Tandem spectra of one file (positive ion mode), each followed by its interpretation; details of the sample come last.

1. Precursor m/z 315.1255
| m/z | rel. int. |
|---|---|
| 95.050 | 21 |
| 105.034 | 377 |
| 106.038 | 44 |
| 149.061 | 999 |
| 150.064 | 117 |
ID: Likely Diethylene glycol dibenzoate, O=C(OCCOCCOC(=O)c1ccccc1)c1ccccc1 or a close isomer (C18H18O5, [M+H]+). Estimated probability 0.89. It comes off at 500 s.
Annotated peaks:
- m/z 149.061 C9H9O2+
- m/z 105.034 C7H5O+
Ranked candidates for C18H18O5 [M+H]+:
- Diethylene glycol dibenzoate, O=C(OCCOCCOC(=O)c1ccccc1)c1ccccc1, p=45%
- not listed, p=55%

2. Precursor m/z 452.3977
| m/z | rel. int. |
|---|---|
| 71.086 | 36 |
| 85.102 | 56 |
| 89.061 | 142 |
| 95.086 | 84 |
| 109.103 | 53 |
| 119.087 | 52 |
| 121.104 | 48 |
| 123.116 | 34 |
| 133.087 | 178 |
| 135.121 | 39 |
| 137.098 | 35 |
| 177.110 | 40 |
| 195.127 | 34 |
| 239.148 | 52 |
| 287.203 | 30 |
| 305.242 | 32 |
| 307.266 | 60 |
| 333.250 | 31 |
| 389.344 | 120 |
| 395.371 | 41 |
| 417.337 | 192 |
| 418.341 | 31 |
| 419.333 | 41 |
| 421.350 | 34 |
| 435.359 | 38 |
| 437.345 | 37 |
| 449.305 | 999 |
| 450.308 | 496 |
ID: Ion formula probably C24H54NO6+. This scan alone may not settle the call. Some main peaks are unassigned, so the spectrum may be mixed. It comes off at 488 s.

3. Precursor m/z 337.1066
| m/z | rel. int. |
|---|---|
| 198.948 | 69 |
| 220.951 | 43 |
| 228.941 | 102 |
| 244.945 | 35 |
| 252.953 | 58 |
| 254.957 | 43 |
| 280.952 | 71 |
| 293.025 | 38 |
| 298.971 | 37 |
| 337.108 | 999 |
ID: Ion formula probably C18H18NaO5+. This scan alone may not settle the call. It comes off at 496 s.

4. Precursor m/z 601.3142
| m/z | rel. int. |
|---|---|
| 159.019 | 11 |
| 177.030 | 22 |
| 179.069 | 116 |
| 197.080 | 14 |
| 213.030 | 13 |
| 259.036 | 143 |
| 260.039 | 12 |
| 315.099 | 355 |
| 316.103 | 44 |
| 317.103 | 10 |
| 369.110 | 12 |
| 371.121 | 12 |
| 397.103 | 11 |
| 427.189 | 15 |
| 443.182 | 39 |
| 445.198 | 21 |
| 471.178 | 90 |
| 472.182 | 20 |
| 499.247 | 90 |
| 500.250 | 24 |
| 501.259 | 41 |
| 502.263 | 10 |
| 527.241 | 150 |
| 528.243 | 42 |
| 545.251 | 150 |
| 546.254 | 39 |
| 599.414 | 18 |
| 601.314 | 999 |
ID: Ion C28H51NaO10P+, likely [M+Na]+ of C28H51O10P; structure open. This scan alone may not settle the call. Estimated probability 0.78. It comes off at 493 s.
Annotated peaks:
- m/z 601.314 C28H51NaO10P+ precursor
- m/z 545.251 C24H43NaO10P+ loss of C4H8
- m/z 527.241 C24H41NaO9P+ loss of C4H10O
- m/z 471.178 C20H33NaO9P+
- m/z 443.182 C19H33NaO8P+
- m/z 427.189 C19H33NaO7P+
- m/z 177.030 C4H11NaO4P+

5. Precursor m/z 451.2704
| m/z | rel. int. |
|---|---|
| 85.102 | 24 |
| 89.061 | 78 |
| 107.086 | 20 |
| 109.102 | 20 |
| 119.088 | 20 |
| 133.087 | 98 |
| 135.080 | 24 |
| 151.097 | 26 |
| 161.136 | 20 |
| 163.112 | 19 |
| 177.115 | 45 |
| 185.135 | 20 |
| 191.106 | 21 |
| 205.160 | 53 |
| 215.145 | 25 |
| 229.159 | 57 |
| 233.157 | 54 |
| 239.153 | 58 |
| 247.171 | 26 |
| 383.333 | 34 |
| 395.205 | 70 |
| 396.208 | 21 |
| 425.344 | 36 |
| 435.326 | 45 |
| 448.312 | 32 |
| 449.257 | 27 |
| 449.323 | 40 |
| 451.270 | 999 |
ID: Ion formula probably C25H39O7+. It comes off at 473 s.

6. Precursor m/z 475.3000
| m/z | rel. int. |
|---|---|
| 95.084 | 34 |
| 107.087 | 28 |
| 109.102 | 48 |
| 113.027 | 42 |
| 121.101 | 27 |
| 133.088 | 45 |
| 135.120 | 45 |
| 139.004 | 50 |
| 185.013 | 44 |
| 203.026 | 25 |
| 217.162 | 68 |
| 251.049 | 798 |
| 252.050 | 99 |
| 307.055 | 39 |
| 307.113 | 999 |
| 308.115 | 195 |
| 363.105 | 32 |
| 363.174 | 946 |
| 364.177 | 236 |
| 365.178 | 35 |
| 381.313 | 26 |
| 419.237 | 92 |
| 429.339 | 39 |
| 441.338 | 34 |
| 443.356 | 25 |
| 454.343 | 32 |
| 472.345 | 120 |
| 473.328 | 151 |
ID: Composition C28H44O4P+; not identified further. This scan alone may not settle the call. It comes off at 487 s.

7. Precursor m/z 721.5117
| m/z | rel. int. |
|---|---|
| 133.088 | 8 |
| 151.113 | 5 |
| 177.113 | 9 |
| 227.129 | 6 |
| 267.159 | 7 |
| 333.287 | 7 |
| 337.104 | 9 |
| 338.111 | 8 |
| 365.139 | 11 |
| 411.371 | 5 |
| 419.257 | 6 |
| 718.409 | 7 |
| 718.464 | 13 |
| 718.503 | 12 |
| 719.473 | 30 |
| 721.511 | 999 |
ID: Ion formula probably C36H74NaO12+. This ion alone may not settle the call. It comes off at 483 s.

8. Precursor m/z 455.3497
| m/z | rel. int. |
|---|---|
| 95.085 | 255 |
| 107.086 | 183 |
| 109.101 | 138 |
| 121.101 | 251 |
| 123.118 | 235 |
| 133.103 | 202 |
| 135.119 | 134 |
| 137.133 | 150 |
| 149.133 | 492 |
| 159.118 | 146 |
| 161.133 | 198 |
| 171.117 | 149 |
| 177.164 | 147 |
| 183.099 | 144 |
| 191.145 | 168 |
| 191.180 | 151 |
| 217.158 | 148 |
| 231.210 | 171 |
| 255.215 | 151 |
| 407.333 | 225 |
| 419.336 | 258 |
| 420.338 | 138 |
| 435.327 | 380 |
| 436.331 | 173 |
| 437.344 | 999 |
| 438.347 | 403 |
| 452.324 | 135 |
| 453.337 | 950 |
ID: Ion formula probably C30H47O3+. Estimated probability 0.59. It comes off at 508 s.
Annotated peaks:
- m/z 437.344 C30H45O2+ loss of H2O
- m/z 407.333 C29H43O+ loss of CH4O2
- m/z 231.210 C17H27+
- m/z 217.158 C15H21O+
- m/z 191.180 C14H23+
- m/z 177.164 C13H21+
- m/z 171.117 C13H15+
- m/z 161.133 C12H17+
- m/z 159.118 C12H15+
- m/z 149.133 C11H17+
- m/z 137.133 C10H17+
- m/z 133.103 C10H13+
- m/z 123.118 C9H15+
- m/z 121.101 C9H13+
- m/z 109.101 C8H13+
- m/z 107.086 C8H11+
- m/z 95.085 C7H11+

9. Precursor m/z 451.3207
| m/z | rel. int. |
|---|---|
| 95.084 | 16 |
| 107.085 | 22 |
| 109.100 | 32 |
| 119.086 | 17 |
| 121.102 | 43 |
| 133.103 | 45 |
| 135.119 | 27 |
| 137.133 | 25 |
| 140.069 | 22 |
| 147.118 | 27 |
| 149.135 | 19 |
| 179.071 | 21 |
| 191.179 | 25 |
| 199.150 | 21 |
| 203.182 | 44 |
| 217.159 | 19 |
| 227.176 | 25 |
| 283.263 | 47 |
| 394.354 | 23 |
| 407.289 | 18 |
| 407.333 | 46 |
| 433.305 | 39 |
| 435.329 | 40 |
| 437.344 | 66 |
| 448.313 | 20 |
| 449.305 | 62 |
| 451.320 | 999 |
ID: Ion formula probably C30H43O3+. It comes off at 505 s.

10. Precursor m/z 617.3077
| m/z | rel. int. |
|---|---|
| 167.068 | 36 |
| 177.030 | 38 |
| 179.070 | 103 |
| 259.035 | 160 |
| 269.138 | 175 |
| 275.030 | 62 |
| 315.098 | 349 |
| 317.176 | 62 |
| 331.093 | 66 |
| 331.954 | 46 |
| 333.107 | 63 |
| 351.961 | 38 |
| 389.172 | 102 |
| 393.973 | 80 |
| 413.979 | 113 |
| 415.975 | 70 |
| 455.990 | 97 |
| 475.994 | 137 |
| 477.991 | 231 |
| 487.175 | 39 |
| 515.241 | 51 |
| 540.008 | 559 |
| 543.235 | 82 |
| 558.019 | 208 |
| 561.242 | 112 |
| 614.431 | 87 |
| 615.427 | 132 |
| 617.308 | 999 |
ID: Ion formula probably C28H51NaO11P+. It comes off at 504 s.

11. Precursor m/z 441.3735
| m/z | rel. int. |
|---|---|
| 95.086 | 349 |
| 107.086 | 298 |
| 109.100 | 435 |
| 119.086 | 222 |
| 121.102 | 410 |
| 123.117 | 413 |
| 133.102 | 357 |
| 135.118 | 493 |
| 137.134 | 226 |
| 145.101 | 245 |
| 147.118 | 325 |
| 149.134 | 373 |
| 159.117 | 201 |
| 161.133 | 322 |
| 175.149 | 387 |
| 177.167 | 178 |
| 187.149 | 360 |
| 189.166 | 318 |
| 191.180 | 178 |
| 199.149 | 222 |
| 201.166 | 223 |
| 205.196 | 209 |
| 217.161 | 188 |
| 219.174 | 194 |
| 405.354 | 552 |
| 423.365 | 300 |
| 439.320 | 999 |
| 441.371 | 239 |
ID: Ion C30H49O2+, likely [M+H]+ of C30H48O2; structure open. Estimated probability 0.95. It comes off at 505 s.
Annotated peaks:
- m/z 441.371 C30H49O2+ precursor
- m/z 423.365 C30H47O+ loss of H2O
- m/z 405.354 C30H45+ loss of 2 H2O
- m/z 219.174 C15H23O+
- m/z 217.161 C15H21O+
- m/z 205.196 C15H25+
- m/z 199.149 C15H19+
- m/z 191.180 C14H23+
- m/z 187.149 C14H19+
- m/z 175.149 C13H19+
- m/z 161.133 C12H17+
- m/z 159.117 C12H15+
- m/z 149.134 C11H17+
- m/z 147.118 C11H15+
- m/z 145.101 C11H13+
- m/z 137.134 C10H17+
- m/z 135.118 C10H15+
- m/z 133.102 C10H13+
- m/z 123.117 C9H15+
- m/z 121.102 C9H13+
- m/z 119.086 C9H11+
- m/z 109.100 C8H13+
- m/z 107.086 C8H11+
- m/z 95.086 C7H11+

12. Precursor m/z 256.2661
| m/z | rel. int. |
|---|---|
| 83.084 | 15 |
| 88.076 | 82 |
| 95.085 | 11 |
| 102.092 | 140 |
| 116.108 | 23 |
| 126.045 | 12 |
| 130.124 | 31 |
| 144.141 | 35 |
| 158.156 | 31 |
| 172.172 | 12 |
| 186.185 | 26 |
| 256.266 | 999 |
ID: [M+H]+ of C16H33NO; a weak lead is amylamine-C11:0, CCCCCCCCCCC(=O)NCCCCC or something close to it. This scan alone may not settle the call. Estimated probability 0.58. It comes off at 468 s.
Annotated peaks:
- m/z 256.266 C16H34NO+ precursor
- m/z 186.185 C11H24NO+ loss of C5H10
- m/z 130.124 C7H16NO+
- m/z 116.108 C6H14NO+
- m/z 102.092 C5H12NO+
- m/z 95.085 C7H11+
- m/z 88.076 C4H10NO+
- m/z 83.084 C6H11+

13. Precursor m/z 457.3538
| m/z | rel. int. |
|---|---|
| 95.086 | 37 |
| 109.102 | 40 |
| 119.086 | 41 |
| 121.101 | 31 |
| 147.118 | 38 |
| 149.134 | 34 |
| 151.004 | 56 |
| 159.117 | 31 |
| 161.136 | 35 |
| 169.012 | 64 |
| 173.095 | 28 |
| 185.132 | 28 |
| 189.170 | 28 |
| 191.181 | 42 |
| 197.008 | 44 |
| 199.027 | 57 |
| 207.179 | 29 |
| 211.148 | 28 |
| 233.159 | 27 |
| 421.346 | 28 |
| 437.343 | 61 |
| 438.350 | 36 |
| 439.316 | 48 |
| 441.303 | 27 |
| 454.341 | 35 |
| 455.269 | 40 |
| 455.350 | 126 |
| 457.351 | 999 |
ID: Small ions: 159.117 C12H15+, 149.134 C11H17+, 121.101 C9H13+, 119.086 C9H11+, 109.102 C8H13+, 95.086 C7H11+. It comes off at 499 s.

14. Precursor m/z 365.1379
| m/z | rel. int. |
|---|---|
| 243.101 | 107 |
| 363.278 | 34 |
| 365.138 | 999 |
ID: Ion C20H22NaO5+, likely [M+Na]+ of C20H22O5; structure open. Likely class: Benzene and substituted derivatives. This scan alone may not settle the call. Estimated probability 0.81. It comes off at 498 s.
Ranked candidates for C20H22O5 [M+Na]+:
- Di(propylene glycol) dibenzoate, CC(COCC(C)OC(=O)c1ccccc1)OC(=O)c1ccccc1, p=20%
- 2-(2-benzoyloxypropoxy)propyl benzoate, CC(COC(=O)c1ccccc1)OCC(C)OC(=O)c1ccccc1, p=15%
- 3-(3-benzoyloxypropoxy)propyl benzoate, O=C(OCCCOCCCOC(=O)c1ccccc1)c1ccccc1, p=10%
- 2-(1-benzoyloxypropan-2-yloxy)propyl benzoate, CC(COC(=O)c1ccccc1)OC(C)COC(=O)c1ccccc1, p=5%
- not listed, p=50%

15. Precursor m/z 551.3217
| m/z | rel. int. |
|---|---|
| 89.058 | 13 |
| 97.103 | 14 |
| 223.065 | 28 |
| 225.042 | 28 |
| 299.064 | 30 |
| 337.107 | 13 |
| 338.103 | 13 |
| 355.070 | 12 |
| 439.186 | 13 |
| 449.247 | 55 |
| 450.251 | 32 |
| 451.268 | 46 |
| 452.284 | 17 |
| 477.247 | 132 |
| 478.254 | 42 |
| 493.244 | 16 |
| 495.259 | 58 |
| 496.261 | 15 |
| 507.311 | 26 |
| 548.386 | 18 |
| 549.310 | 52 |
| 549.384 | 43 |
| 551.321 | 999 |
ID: Ion formula probably C28H48NaO9+. This ion alone may not settle the call. It comes off at 508 s.

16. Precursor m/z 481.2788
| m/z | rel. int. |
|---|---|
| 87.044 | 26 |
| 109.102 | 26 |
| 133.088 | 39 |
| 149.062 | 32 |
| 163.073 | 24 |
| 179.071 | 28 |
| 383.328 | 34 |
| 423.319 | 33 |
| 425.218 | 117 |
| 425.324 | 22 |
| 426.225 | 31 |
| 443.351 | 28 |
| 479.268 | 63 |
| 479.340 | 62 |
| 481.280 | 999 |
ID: Composition C24H42NaO8+; not identified further. This ion alone may not settle the call. It comes off at 496 s.

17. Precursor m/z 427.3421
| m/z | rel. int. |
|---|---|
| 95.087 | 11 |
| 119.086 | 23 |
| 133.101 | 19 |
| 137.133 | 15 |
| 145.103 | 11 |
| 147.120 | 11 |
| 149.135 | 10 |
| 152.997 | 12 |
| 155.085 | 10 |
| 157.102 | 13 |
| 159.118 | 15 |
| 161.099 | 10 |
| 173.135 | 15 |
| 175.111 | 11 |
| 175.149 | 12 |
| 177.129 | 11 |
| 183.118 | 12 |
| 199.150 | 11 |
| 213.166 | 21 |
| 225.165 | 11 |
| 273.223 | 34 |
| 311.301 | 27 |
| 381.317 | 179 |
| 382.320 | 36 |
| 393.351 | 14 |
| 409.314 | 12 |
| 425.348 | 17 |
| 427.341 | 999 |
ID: Ion formula probably C25H47O5+. It comes off at 478 s.

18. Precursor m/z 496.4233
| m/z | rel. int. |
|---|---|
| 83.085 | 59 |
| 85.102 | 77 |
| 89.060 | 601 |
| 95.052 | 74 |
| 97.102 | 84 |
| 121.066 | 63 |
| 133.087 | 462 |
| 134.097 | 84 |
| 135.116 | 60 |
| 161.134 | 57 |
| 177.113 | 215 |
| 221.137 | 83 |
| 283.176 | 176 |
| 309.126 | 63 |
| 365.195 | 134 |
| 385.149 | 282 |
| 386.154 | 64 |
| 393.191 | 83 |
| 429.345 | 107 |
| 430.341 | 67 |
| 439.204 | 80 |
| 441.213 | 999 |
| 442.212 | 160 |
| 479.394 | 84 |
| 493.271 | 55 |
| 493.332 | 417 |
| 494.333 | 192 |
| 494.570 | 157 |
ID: Ion formula probably C26H58NO7+. This scan alone may not settle the call. It comes off at 487 s.

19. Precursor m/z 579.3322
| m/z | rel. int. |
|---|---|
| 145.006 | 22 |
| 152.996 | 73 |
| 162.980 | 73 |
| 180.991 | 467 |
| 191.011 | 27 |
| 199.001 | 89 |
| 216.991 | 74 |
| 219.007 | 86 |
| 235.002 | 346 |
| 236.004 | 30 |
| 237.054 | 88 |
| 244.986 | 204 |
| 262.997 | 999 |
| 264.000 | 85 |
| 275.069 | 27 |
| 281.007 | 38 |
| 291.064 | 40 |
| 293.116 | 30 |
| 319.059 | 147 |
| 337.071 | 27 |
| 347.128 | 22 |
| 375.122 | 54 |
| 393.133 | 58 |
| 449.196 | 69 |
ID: Ion formula probably C28H52O10P+. This scan alone may not settle the call. It comes off at 495 s.

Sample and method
Source: Homo sapiens
Mass spectrometer: maXis
Preparation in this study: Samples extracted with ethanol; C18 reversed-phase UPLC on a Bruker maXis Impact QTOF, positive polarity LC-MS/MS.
Material: oral cavity swab
Method: C18 RP-UPLC maXis Impact positive mode
Clinical group: healthy late preterm infant
